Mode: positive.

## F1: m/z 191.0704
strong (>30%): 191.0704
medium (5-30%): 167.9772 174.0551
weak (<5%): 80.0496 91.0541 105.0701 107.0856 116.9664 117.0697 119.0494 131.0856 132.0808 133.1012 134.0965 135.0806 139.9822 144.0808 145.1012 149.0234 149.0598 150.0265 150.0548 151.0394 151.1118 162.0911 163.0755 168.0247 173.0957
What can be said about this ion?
Ion formula C11H11O3+; adduct and structure open. A better scan would help confirm this. Observed at 4.8 min.

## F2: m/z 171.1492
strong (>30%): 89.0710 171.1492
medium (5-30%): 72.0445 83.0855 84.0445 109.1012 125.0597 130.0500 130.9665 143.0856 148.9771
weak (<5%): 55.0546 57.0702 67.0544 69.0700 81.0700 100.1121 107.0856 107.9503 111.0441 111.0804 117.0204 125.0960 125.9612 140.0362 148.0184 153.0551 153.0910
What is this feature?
Tentatively 3-Cyclohexyl-1,1-dimethylurea, CN(C)C(=O)NC1CCCCC1 (C9H18N2O, [M+H]+). Estimated probability 0.51. Observed at 4.8 min.
Fragment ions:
  m/z 171.1492 C9H19N2O+ precursor
  m/z 125.0960 C8H13O+ loss of CH6N2
  m/z 111.0804 C7H11O+ loss of C2H8N2
  m/z 109.1012 C8H13+ loss of CH6N2O
  m/z 107.0856 C8H11+ loss of CH8N2O
  m/z 100.1121 C6H14N+ loss of C3H5NO
  m/z 89.0710 C3H9N2O+ loss of C6H10
  m/z 84.0445 C4H6NO+ loss of C5H13N
  m/z 83.0855 C6H11+ loss of C3H8N2O
  m/z 81.0700 C6H9+ loss of C3H10N2O
  m/z 72.0445 C3H6NO+ loss of C6H13N
  m/z 69.0700 C5H9+
  m/z 67.0544 C5H7+
  m/z 57.0702 C4H9+
  m/z 55.0546 C4H7+
Chance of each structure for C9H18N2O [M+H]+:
  3-Cyclohexyl-1,1-dimethylurea, CN(C)C(=O)NC1CCCCC1: 51%
  none of these: 49%

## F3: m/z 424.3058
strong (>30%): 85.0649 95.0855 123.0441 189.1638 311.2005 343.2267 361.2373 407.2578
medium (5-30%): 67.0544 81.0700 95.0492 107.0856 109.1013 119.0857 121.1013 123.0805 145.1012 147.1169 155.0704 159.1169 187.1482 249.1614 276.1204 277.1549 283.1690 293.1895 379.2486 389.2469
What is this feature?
Likely formula C24H38O5 ([M+NH4]+, ion C24H42NO5+). Estimated probability 0.81. Observed at 4.8 min.
Fragment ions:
  m/z 379.2486 C22H35O5+ loss of C2H7N
  m/z 361.2373 C22H33O4+ loss of C2H9NO
  m/z 343.2267 C22H31O3+ loss of C2H11NO2
  m/z 311.2005 C21H27O2+
  m/z 293.1895 C21H25O+
  m/z 189.1638 C14H21+
  m/z 187.1482 C14H19+
  m/z 159.1169 C12H15+
  m/z 155.0704 C8H11O3+
  m/z 147.1169 C11H15+
  m/z 145.1012 C11H13+
  m/z 123.0805 C8H11O+
  m/z 123.0441 C7H7O2+
  m/z 119.0857 C9H11+
  m/z 109.1013 C8H13+
  m/z 107.0856 C8H11+
  m/z 95.0855 C7H11+
  m/z 95.0492 C6H7O+
  m/z 85.0649 C5H9O+
  m/z 81.0700 C6H9+
  m/z 67.0544 C5H7+

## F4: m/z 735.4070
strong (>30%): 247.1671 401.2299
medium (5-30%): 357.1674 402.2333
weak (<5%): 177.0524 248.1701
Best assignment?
Ion formula probably C41H60NaO10+. This ion alone may not settle the call. Estimated probability 0.73. Observed at 4.8 min.
Fragment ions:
  m/z 401.2299 C22H34NaO5+
  m/z 357.1674 C19H26NaO5+
  m/z 247.1671 C14H24NaO2+

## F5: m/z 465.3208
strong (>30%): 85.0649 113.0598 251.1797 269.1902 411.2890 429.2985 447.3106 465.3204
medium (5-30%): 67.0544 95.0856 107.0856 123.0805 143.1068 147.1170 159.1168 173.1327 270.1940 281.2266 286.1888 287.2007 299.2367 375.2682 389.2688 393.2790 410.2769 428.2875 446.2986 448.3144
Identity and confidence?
Likely formula C27H44O6 ([M+H]+, ion C27H45O6+). Estimated probability 0.83. Observed at 4.8 min.
Fragment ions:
  m/z 465.3204 C27H45O6+ precursor
  m/z 447.3106 C27H43O5+ loss of H2O
  m/z 411.2890 C27H39O3+ loss of 3 H2O
  m/z 393.2790 C27H37O2+ loss of H8O4
  m/z 389.2688 C24H37O4+ loss of C3H8O2
  m/z 375.2682 C27H35O+ loss of H10O5
  m/z 299.2367 C21H31O+
  m/z 287.2007 C19H27O2+
  m/z 251.1797 C19H23+
  m/z 173.1327 C13H17+
  m/z 159.1168 C12H15+
  m/z 147.1170 C11H15+
  m/z 143.1068 C8H15O2+
  m/z 123.0805 C8H11O+
  m/z 113.0598 C6H9O2+
  m/z 107.0856 C8H11+
  m/z 95.0856 C7H11+
  m/z 85.0649 C5H9O+
  m/z 67.0544 C5H7+

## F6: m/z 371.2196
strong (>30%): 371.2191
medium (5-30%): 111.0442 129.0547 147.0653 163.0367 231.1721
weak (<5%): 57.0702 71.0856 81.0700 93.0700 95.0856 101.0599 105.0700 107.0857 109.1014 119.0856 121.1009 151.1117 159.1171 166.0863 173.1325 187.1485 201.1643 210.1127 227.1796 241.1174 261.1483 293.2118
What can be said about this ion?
Likely formula C21H32O4 ([M+Na]+, ion C21H32NaO4+). Estimated probability 0.90. Observed at 4.8 min.
Fragment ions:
  m/z 371.2191 C21H32NaO4+ precursor
  m/z 293.2118 C18H29O3+ loss of C3H3NaO
  m/z 261.1483 C16H21O3+
  m/z 231.1721 C14H24NaO+
  m/z 227.1796 C17H23+
  m/z 201.1643 C15H21+
  m/z 187.1485 C14H19+
  m/z 173.1325 C13H17+
  m/z 163.0367 C7H8NaO3+
  m/z 159.1171 C12H15+
  m/z 151.1117 C10H15O+
  m/z 147.0653 C6H11O4+
  m/z 129.0547 C6H9O3+
  m/z 119.0856 C9H11+
  m/z 111.0442 C6H7O2+
  m/z 109.1014 C8H13+
  m/z 107.0857 C8H11+
  m/z 105.0700 C8H9+
  m/z 101.0599 C5H9O2+
  m/z 95.0856 C7H11+
  m/z 93.0700 C7H9+
  m/z 81.0700 C6H9+
  m/z 71.0856 C5H11+
  m/z 57.0702 C4H9+

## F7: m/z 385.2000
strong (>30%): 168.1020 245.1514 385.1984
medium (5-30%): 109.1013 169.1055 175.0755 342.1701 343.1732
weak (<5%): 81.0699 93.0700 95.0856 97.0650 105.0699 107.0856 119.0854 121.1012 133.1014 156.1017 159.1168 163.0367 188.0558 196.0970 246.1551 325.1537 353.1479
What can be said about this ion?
Ion formula probably C21H30NaO5+. A better scan would help confirm this. Some main peaks are unassigned, so the spectrum may be mixed. Observed at 4.8 min.

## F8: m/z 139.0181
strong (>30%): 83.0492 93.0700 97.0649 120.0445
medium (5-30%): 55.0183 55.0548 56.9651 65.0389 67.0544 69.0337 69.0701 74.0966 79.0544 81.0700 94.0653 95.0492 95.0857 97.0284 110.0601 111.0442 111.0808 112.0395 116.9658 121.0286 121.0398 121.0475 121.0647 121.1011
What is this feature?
Reads as calcium adduct ion (CaC4H7N2O+). A better scan would help confirm this. Estimated probability 0.77. Observed at 4.9 min.

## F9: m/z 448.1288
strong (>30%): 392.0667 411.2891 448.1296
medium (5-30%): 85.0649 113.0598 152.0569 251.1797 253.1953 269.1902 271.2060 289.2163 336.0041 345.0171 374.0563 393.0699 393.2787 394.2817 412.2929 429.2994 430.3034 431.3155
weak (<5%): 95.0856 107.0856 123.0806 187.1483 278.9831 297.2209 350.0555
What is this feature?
Neutral losses: C4H8 to 392.0667. Low-mass fragments fit 113.0598 C6H9O2+, 85.0649 C5H9O+. Observed at 4.9 min.

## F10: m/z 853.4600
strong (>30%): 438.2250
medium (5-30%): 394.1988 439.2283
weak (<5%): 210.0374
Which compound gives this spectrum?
Ion formula probably C48H66N2NaO10+. This ion alone may not settle the call. Estimated probability 0.66. Observed at 4.9 min.
Fragment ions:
  m/z 438.2250 C24H33NNaO5+
  m/z 394.1988 C22H29NNaO4+
  m/z 210.0374 C7H9NNaO5+

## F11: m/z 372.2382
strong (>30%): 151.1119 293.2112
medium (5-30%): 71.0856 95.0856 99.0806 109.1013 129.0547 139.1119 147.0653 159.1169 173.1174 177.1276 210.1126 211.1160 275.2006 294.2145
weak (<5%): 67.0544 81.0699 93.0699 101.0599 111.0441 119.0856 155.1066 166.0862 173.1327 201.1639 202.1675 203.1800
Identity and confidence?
Ion formula probably C19H34NO6+. This ion alone may not settle the call. Estimated probability 0.77. Observed at 4.9 min.
Fragment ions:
  m/z 293.2112 C18H29O3+ loss of CH5NO3
  m/z 275.2006 C18H27O2+ loss of CH7NO4
  m/z 210.1126 C11H16NO3+
  m/z 203.1800 C15H23+
  m/z 177.1276 C12H17O+
  m/z 173.1327 C13H17+
  m/z 173.1174 C9H17O3+
  m/z 166.0862 C9H12NO2+
  m/z 159.1169 C12H15+
  m/z 155.1066 C9H15O2+
  m/z 151.1119 C10H15O+
  m/z 147.0653 C6H11O4+
  m/z 139.1119 C9H15O+
  m/z 129.0547 C6H9O3+
  m/z 111.0441 C6H7O2+
  m/z 109.1013 C8H13+
  m/z 101.0599 C5H9O2+
  m/z 99.0806 C6H11O+
  m/z 95.0856 C7H11+
  m/z 71.0856 C5H11+

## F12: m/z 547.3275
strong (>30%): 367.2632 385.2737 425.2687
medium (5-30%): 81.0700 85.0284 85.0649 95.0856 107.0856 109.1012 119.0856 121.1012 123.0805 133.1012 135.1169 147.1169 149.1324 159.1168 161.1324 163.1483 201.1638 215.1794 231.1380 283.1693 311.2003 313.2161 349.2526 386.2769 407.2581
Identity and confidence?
Likely formula C31H46O8 ([M+H]+, ion C31H47O8+). A better scan would help confirm this. Estimated probability 0.79. Observed at 4.9 min.
Fragment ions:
  m/z 425.2687 C27H37O4+
  m/z 385.2737 C25H37O3+
  m/z 367.2632 C25H35O2+
  m/z 349.2526 C25H33O+
  m/z 313.2161 C21H29O2+
  m/z 311.2003 C21H27O2+
  m/z 283.1693 C19H23O2+
  m/z 231.1380 C15H19O2+
  m/z 215.1794 C16H23+
  m/z 201.1638 C15H21+
  m/z 163.1483 C12H19+
  m/z 161.1324 C12H17+
  m/z 159.1168 C12H15+
  m/z 149.1324 C11H17+
  m/z 147.1169 C11H15+
  m/z 135.1169 C10H15+
  m/z 133.1012 C10H13+
  m/z 123.0805 C8H11O+
  m/z 119.0856 C9H11+
  m/z 109.1012 C8H13+
  m/z 107.0856 C8H11+
  m/z 95.0856 C7H11+
  m/z 85.0649 C5H9O+
  m/z 85.0284 C4H5O2+
  m/z 81.0700 C6H9+

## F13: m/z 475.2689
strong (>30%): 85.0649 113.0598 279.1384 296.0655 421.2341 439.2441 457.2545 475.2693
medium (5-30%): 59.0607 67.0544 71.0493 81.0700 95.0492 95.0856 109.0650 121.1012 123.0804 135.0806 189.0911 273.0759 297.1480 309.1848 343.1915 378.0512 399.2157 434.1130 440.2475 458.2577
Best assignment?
Ion formula C27H39O7+; adduct and structure open. Estimated probability 0.93. Observed at 4.9 min.
Fragment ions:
  m/z 475.2693 C27H39O7+ precursor
  m/z 399.2157 C24H31O5+ loss of C3H8O2
  m/z 343.1915 C21H27O4+
  m/z 309.1848 C21H25O2+
  m/z 297.1480 C19H21O3+
  m/z 273.0759 C15H13O5+
  m/z 189.0911 C12H13O2+
  m/z 135.0806 C9H11O+
  m/z 123.0804 C8H11O+
  m/z 113.0598 C6H9O2+
  m/z 109.0650 C7H9O+
  m/z 95.0856 C7H11+
  m/z 95.0492 C6H7O+
  m/z 85.0649 C5H9O+
  m/z 81.0700 C6H9+
  m/z 71.0493 C4H7O+
  m/z 67.0544 C5H7+

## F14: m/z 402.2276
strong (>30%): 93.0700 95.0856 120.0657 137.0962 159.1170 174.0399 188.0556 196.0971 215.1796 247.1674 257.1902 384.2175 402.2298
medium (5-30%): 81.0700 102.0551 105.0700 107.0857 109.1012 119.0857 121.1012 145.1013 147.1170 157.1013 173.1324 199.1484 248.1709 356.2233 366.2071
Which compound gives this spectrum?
Likely formula C23H31NO5 ([M+H]+, ion C23H32NO5+). Estimated probability 0.83. Observed at 4.9 min.
Fragment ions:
  m/z 402.2298 C23H32NO5+ precursor
  m/z 384.2175 C23H30NO4+ loss of H2O
  m/z 366.2071 C23H28NO3+ loss of 2 H2O
  m/z 356.2233 C22H30NO3+ loss of CH2O2
  m/z 257.1902 C18H25O+
  m/z 215.1796 C16H23+
  m/z 199.1484 C15H19+
  m/z 196.0971 C10H14NO3+
  m/z 188.0556 C7H10NO5+
  m/z 174.0399 C6H8NO5+
  m/z 173.1324 C13H17+
  m/z 159.1170 C12H15+
  m/z 157.1013 C12H13+
  m/z 147.1170 C11H15+
  m/z 145.1013 C11H13+
  m/z 137.0962 C9H13O+
  m/z 120.0657 C4H10NO3+
  m/z 119.0857 C9H11+
  m/z 109.1012 C8H13+
  m/z 107.0857 C8H11+
  m/z 105.0700 C8H9+
  m/z 102.0551 C4H8NO2+
  m/z 95.0856 C7H11+
  m/z 93.0700 C7H9+
  m/z 81.0700 C6H9+

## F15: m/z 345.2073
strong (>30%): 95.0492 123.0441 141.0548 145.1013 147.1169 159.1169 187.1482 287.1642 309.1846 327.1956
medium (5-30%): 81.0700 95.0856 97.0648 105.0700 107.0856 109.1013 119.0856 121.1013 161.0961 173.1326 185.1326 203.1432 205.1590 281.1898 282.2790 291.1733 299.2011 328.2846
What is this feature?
Neutral losses: H2O to 327.1956, CH2O2 to 299.2011. Candidate ion formulas, none certain: C21H29O4+, score 0.86; C16H34NaO4S+, score 0.10. Under C21H29O4+: main product ions: 327.1956 C21H27O3+, 309.1846 C21H25O2+, 299.2011 C20H27O2+, 287.1642 C18H23O3+, 281.1898 C20H25O+, 205.1590 C14H21O+, 203.1432 C14H19O+, 187.1482 C14H19+, 185.1326 C14H17+, 173.1326 C13H17+, 161.0961 C11H13O+, 159.1169 C12H15+, 147.1169 C11H15+, 145.1013 C11H13+, 141.0548 C7H9O3+, 123.0441 C7H7O2+, 119.0856 C9H11+, 109.1013 C8H13+, 107.0856 C8H11+, 105.0700 C8H9+, 97.0648 C6H9O+, 95.0856 C7H11+, 95.0492 C6H7O+, 81.0700 C6H9+. Observed at 4.9 min.

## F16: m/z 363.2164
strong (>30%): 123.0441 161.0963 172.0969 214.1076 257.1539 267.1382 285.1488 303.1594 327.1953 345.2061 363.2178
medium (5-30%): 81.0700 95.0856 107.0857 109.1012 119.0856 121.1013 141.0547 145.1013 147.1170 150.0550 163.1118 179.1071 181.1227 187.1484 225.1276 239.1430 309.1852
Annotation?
Likely formula C21H30O5 ([M+H]+, ion C21H31O5+). Estimated probability 0.87. Observed at 5.0 min.
Fragment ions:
  m/z 363.2178 C21H31O5+ precursor
  m/z 345.2061 C21H29O4+ loss of H2O
  m/z 327.1953 C21H27O3+ loss of 2 H2O
  m/z 309.1852 C21H25O2+ loss of 3 H2O
  m/z 303.1594 C18H23O4+ loss of C3H8O
  m/z 285.1488 C18H21O3+ loss of C3H10O2
  m/z 267.1382 C18H19O2+ loss of C3H12O3
  m/z 257.1539 C17H21O2+
  m/z 187.1484 C14H19+
  m/z 181.1227 C11H17O2+
  m/z 179.1071 C11H15O2+
  m/z 163.1118 C11H15O+
  m/z 161.0963 C11H13O+
  m/z 147.1170 C11H15+
  m/z 145.1013 C11H13+
  m/z 141.0547 C7H9O3+
  m/z 123.0441 C7H7O2+
  m/z 119.0856 C9H11+
  m/z 109.1012 C8H13+
  m/z 107.0857 C8H11+
  m/z 95.0856 C7H11+
  m/z 81.0700 C6H9+

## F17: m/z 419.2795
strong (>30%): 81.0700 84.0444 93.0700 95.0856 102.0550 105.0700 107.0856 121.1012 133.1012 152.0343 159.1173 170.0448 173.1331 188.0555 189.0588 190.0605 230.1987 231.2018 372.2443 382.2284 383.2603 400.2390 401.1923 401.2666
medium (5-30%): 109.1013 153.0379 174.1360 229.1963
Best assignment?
Ion formula probably C25H39O5+. Observed at 5.0 min.

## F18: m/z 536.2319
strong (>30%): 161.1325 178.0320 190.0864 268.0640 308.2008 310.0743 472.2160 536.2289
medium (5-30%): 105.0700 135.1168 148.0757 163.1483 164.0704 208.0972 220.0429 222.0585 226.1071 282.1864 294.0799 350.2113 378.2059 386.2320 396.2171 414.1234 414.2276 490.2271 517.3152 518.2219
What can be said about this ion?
Ion formula probably C27H38NO8S+. Estimated probability 0.77. Observed at 5.0 min.
Fragment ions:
  m/z 536.2289 C27H38NO8S+ precursor
  m/z 518.2219 C27H36NO7S+ loss of H2O
  m/z 490.2271 C26H36NO6S+ loss of CH2O2
  m/z 472.2160 C26H34NO5S+ loss of CH2O2 + H2O
  m/z 414.2276 C24H32NO5+
  m/z 414.1234 C18H24NO8S+
  m/z 396.2171 C24H30NO4+
  m/z 386.2320 C23H32NO4+
  m/z 378.2059 C24H28NO3+
  m/z 350.2113 C23H28NO2+
  m/z 310.0743 C14H16NO5S+
  m/z 308.2008 C21H26NO+
  m/z 294.0799 C14H16NO4S+
  m/z 268.0640 C12H14NO4S+
  m/z 226.1071 C11H16NO4+
  m/z 222.0585 C11H12NO2S+
  m/z 220.0429 C11H10NO2S+
  m/z 208.0972 C11H14NO3+
  m/z 190.0864 C11H12NO2+
  m/z 178.0320 C9H8NOS+
  m/z 164.0704 C9H10NO2+
  m/z 163.1483 C12H19+
  m/z 161.1325 C12H17+
  m/z 148.0757 C9H10NO+
  m/z 135.1168 C10H15+
  m/z 105.0700 C8H9+

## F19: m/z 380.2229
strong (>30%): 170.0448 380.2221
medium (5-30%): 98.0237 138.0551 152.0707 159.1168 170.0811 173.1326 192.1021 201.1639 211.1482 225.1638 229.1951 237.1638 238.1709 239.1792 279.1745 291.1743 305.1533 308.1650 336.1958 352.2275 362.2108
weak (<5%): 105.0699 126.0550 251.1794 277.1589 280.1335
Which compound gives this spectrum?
Ion formula probably C24H30NO3+. A better scan would help confirm this. Estimated probability 0.89. Observed at 5.0 min.
Fragment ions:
  m/z 380.2221 C24H30NO3+ precursor
  m/z 362.2108 C24H28NO2+ loss of H2O
  m/z 352.2275 C23H30NO2+ loss of CO
  m/z 336.1958 C22H26NO2+ loss of C2H4O
  m/z 308.1650 C20H22NO2+ loss of C4H8O
  m/z 305.1533 C21H21O2+ loss of C3H9NO
  m/z 291.1743 C21H23O+ loss of C3H7NO2
  m/z 280.1335 C18H18NO2+
  m/z 279.1745 C20H23O+
  m/z 277.1589 C20H21O+
  m/z 251.1794 C19H23+
  m/z 239.1792 C18H23+
  m/z 238.1709 C18H22+•
  m/z 237.1638 C18H21+
  m/z 229.1951 C17H25+
  m/z 225.1638 C17H21+
  m/z 211.1482 C16H19+
  m/z 201.1639 C15H21+
  m/z 192.1021 C11H14NO2+
  m/z 173.1326 C13H17+
  m/z 170.0811 C8H12NO3+
  m/z 159.1168 C12H15+
  m/z 152.0707 C8H10NO2+
  m/z 138.0551 C7H8NO2+
  m/z 126.0550 C6H8NO2+
  m/z 105.0699 C8H9+
  m/z 98.0237 C4H4NO2+

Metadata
Source: Alternaria
MS platform: Q Exactive
Material: fungal culture extract
Time: 3 weeks
Extract: ethyl acetate
Method: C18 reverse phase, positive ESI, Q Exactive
Data set: Chemical and Genetic Fungal Diversity
MassIVE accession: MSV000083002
